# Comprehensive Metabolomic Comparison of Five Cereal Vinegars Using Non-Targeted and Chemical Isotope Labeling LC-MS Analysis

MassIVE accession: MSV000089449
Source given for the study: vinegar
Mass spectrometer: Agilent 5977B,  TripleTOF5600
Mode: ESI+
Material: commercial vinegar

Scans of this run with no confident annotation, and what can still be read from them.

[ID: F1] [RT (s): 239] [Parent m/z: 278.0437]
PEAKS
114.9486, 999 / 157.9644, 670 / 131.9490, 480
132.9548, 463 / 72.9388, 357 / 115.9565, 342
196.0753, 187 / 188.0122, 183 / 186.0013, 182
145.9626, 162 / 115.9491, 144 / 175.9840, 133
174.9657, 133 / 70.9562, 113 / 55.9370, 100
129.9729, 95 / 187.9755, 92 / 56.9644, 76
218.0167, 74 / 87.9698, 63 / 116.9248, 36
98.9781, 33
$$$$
Reads as inorganic or metal-containing ion. (p = 0.80)

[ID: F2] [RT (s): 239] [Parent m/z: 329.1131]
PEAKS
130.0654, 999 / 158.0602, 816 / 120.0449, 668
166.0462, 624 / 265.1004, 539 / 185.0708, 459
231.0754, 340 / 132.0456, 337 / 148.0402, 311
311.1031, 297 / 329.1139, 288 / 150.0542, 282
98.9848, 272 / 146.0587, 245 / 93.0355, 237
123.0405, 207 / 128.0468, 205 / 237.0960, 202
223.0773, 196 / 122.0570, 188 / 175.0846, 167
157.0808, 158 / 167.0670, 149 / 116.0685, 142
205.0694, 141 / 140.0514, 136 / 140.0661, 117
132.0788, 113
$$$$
Tentative composition C17H17N2O5+.

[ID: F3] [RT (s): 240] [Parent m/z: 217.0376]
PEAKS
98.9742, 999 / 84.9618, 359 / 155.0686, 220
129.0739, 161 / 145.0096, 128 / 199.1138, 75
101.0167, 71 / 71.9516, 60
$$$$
Reads as inorganic or metal-containing ion. (p = 0.80)

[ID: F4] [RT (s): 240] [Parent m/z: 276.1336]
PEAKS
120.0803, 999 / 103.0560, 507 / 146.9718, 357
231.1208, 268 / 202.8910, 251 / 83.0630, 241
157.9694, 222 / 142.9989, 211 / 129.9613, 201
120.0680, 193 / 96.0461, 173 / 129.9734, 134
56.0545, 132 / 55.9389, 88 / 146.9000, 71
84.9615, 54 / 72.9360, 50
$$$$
Tentative composition C14H18N3O3+. This scan alone may not settle the call. Much of the strong signal is not assigned to this ion.

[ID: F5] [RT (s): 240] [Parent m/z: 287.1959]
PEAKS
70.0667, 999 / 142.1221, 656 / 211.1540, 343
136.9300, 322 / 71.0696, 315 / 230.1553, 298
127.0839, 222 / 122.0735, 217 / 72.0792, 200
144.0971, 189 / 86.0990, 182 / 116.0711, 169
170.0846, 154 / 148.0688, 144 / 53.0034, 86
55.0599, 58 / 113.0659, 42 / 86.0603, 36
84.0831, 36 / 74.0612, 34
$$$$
Tentative composition C14H27N2O4+. Much of the strong signal is not assigned to this ion.

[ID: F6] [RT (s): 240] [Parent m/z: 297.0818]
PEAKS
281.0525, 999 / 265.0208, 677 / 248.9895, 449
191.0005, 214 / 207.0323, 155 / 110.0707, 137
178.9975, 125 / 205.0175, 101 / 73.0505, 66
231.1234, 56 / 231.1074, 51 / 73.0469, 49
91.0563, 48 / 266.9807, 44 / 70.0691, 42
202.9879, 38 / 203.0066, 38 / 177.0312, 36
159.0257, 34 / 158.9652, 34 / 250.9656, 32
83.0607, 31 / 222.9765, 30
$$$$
Reads as siloxane background ion. (p = 0.95)

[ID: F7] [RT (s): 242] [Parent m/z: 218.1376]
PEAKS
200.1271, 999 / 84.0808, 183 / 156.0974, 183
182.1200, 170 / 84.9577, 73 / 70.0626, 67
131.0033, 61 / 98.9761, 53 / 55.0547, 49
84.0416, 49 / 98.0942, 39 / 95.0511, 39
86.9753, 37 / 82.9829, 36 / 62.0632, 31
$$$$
Ion formula C10H20NO4+; adduct and structure open. This scan alone may not settle the call.

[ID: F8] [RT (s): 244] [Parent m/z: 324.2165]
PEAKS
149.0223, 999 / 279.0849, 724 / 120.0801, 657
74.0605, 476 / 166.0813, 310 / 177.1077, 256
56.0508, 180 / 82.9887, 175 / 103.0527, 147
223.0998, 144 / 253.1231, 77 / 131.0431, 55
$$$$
Tentative composition C18H30NO4+.

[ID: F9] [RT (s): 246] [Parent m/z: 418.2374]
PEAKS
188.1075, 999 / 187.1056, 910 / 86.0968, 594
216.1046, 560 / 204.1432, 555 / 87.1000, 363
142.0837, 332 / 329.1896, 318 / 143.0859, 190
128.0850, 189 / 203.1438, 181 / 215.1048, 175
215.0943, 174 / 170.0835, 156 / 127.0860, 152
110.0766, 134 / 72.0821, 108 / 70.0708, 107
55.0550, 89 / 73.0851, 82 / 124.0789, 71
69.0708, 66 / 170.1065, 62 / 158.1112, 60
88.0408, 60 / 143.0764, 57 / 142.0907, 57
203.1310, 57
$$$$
Fragments with one fitting formula: 143.0859 C11H11+, 86.0968 C5H12N+, 69.0708 C5H9+, 55.0550 C4H7+. No confident formula. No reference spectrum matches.

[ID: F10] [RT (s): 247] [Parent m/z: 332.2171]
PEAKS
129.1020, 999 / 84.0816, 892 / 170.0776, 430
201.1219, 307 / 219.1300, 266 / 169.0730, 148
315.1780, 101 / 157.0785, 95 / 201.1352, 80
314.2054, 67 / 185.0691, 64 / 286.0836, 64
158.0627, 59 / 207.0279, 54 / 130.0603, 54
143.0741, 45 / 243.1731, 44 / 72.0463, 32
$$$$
Candidate ion formulas, none certain: C15H30N3O5+, score 0.71. The first would be C15H29N3O5 as [M+H]+. Under C15H30N3O5+: peaks explained: 170.0776 C3H12N3O5+, 130.0603 C4H8N3O2+, 129.1020 C6H13N2O+, 84.0816 C5H10N+. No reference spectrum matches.

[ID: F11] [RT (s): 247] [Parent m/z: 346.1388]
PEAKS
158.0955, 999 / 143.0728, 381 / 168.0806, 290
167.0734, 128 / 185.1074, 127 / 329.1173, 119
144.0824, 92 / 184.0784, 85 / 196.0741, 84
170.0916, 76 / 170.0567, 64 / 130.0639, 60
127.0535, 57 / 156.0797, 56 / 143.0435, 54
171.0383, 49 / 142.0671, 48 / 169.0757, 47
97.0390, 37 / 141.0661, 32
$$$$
Tentative composition C15H21N3NaO5+. Another ion of the same compound would help confirm this.

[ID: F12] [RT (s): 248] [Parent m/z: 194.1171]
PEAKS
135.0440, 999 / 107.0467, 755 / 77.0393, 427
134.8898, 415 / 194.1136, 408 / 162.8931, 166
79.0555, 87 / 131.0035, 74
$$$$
Tentative composition C11H16NO2+. This spectrum alone may not be enough to confirm it. (p = 0.74).
Peak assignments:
- 77.0393 C6H5+
- 135.0440 C8H7O2+

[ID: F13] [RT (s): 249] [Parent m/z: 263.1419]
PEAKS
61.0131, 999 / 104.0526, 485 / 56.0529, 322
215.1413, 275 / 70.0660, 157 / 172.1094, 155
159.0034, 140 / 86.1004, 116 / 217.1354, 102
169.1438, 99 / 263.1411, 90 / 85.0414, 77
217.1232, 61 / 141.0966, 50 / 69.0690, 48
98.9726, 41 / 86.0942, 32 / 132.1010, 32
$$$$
Tentative composition C11H23N2O3S+. This spectrum alone may not be enough to confirm it. Much of the strong signal is not assigned to this ion.

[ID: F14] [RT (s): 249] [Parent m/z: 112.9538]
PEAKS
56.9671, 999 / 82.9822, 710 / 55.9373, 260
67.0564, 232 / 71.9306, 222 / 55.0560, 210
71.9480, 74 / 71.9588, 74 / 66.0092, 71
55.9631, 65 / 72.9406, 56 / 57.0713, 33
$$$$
Reads as inorganic or metal-containing ion. (p = 0.65)

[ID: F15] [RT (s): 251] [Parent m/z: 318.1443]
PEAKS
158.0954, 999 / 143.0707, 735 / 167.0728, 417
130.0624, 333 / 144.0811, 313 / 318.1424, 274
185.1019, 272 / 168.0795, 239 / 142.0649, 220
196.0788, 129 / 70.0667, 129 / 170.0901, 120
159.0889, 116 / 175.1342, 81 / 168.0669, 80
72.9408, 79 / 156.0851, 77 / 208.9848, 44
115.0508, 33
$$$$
Tentative composition C16H20N3O4+. This scan alone may not settle the call. (p = 0.79).
Ranked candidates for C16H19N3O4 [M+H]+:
- 0.08 CC(OC(=O)CCCc1c[nH]c2ccccc12)C(=O)NC(N)=O
- 0.04 WHP dipeptide, NC(Cc1c[nH]c2ccccc12)C(=O)N1CC(O)CC1C(=O)O
- 0.03 CC(=O)NNC(=O)COC(=O)CCCc1c[nH]c2ccccc12
- 0.03 CNC(=O)NC(=O)COC(=O)CCCc1c[nH]c2ccccc12
- 0.82 none of these
Peak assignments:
- 142.0649 C10H8N+
- 143.0707 C7H11O3+
- 144.0811 C10H10N+
- 167.0728 C12H9N+•
- 318.1424 precursor
